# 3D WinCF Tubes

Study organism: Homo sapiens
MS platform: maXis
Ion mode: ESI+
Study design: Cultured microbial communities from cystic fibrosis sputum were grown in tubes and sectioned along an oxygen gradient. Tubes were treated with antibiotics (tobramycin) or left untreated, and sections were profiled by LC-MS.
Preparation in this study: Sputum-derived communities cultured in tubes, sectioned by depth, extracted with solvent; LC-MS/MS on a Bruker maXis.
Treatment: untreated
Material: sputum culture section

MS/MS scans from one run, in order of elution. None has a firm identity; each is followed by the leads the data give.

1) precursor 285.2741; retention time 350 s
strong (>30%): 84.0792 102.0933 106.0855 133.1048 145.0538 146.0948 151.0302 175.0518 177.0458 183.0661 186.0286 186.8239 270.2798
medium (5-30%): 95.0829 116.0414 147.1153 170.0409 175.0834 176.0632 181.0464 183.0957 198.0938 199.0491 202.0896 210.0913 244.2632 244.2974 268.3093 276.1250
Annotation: Fragments with one fitting formula: 84.0792 C5H10N+. Commonly read as 84.0792 (lysine or pipecolate immonium), though other structures fit. No formula scored well. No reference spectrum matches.

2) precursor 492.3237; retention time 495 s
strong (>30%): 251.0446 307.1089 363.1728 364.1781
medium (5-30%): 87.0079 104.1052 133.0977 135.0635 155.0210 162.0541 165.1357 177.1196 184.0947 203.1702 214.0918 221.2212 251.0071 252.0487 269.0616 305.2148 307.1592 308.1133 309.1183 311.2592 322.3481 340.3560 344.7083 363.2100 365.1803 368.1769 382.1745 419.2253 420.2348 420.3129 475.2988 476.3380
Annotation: Mass differences fit NH3 to 475.2988. Ion formula probably C28H47NO4P+. Another ion of the same compound would help confirm this. (p = 0.73)

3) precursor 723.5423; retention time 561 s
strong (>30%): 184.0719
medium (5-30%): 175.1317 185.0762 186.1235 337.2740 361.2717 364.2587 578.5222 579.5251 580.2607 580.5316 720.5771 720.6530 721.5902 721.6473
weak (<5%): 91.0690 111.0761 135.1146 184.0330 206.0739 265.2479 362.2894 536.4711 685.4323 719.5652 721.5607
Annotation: Likely formula C41H75N2O6P ([M+H]+, ion C41H76N2O6P+). (p = 0.75)
